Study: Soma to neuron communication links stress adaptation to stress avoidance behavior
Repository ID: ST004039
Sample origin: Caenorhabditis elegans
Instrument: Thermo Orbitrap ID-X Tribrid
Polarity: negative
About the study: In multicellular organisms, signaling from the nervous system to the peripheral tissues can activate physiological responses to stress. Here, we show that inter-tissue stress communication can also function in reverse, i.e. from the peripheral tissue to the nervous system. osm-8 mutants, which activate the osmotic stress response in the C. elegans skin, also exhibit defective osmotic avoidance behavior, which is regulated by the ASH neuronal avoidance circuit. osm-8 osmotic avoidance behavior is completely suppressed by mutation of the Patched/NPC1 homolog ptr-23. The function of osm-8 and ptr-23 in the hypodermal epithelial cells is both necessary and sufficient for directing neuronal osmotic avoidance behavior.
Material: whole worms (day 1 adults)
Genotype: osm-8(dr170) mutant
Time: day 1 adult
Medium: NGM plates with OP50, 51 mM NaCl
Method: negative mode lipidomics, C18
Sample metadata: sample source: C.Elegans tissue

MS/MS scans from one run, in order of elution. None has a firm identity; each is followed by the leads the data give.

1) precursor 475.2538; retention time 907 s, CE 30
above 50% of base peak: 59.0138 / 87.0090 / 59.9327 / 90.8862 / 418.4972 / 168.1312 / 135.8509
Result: Ion formula C23H39O10-; adduct and structure open. This scan alone may not settle the call. Much of the strong signal is not assigned to this ion. The spectrum may be mixed.

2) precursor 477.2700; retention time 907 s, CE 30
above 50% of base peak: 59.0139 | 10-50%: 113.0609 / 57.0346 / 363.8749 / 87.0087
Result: Ion formula probably C23H41O10-. Another ion of the same compound would help confirm this. The spectrum may be mixed.
Fragment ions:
113.0609 = C6H9O2-
87.0087 = C3H3O3-
59.0139 = C2H3O2-
57.0346 = C3H5O-

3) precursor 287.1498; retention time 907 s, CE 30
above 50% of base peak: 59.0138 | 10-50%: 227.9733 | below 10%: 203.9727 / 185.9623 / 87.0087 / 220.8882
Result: Ion formula probably C14H23O6-. The spectrum may be mixed.
Fragment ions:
87.0087 = C3H3O3-
59.0138 = C2H3O2-

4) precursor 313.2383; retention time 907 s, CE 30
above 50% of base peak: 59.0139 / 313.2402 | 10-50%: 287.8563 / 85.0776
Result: Ion formula probably C18H33O4-. The spectrum may be mixed.
Fragment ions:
313.2402 = C18H33O4- precursor
59.0139 = C2H3O2-

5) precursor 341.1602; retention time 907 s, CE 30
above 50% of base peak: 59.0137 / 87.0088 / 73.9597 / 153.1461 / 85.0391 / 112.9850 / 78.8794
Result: Ion formula probably C17H25O7-. The spectrum may be mixed.

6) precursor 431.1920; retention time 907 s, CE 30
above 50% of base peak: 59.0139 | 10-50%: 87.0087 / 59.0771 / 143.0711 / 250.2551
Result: Ion formula C20H31O10-; adduct and structure open. This scan alone may not settle the call. The spectrum may be mixed.
Fragment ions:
143.0711 = C7H11O3-
87.0087 = C3H3O3-
59.0139 = C2H3O2-

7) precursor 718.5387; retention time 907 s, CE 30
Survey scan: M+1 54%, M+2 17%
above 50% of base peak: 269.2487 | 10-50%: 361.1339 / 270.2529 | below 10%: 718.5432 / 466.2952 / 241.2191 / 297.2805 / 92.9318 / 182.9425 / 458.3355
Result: A weak lead: PE 34:0, C39H78NO8P, [M-H]-. This scan alone may not settle the call.
Fragment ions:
718.5432 = C39H77NO8P- precursor
466.2952 = C22H45NO7P-
269.2487 = C17H33O2-

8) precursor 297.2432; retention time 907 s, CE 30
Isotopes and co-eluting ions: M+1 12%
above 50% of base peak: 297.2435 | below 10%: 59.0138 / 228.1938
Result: Ion formula probably C18H33O3-. This scan alone may not settle the call.
Fragment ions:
297.2435 = C18H33O3- precursor
59.0138 = C2H3O2-

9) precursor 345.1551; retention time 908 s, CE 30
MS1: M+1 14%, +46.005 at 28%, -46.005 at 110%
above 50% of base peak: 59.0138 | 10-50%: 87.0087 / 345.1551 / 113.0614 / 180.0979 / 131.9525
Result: Ion formula probably C16H25O8-.
Fragment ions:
345.1551 = C16H25O8- precursor
113.0614 = C6H9O2-
87.0087 = C3H3O3-
59.0138 = C2H3O2-

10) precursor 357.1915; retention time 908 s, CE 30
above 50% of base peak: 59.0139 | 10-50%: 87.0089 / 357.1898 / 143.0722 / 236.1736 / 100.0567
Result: Ion formula probably C18H29O7-. The spectrum may be mixed.
Fragment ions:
357.1898 = C18H29O7- precursor
143.0722 = C7H11O3-
87.0089 = C3H3O3-
59.0139 = C2H3O2-

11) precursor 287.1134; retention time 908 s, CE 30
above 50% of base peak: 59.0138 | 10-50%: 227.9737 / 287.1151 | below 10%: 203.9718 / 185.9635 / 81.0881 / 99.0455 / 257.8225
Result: Ion formula probably C13H19O7-. The spectrum may be mixed.
Fragment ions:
287.1151 = C13H19O7- precursor
99.0455 = C5H7O2-
59.0138 = C2H3O2-

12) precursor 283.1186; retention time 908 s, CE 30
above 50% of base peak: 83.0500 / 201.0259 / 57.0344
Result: Ion formula C14H19O6-; adduct and structure open. This scan alone may not settle the call. The spectrum may be mixed.
Fragment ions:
83.0500 = C5H7O-
57.0344 = C3H5O-

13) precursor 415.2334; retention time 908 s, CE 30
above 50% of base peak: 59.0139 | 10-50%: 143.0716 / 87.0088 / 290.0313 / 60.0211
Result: Ion formula C21H35O8-; adduct and structure open. This scan alone may not settle the call. The spectrum may be mixed.
Fragment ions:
143.0716 = C7H11O3-
87.0088 = C3H3O3-
59.0139 = C2H3O2-

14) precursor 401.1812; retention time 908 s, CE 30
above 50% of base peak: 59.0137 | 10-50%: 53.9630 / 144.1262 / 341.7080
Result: Ion formula probably C19H29O9-. The spectrum may be mixed.
Fragment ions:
59.0137 = C2H3O2-

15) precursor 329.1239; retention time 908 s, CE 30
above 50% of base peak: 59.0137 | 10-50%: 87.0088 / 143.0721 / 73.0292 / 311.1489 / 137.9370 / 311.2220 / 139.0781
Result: Ion formula probably C15H21O8-. This scan alone may not settle the call. The spectrum may be mixed.
Fragment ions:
143.0721 = C7H11O3-
87.0088 = C3H3O3-
73.0292 = C3H5O2-
59.0137 = C2H3O2-
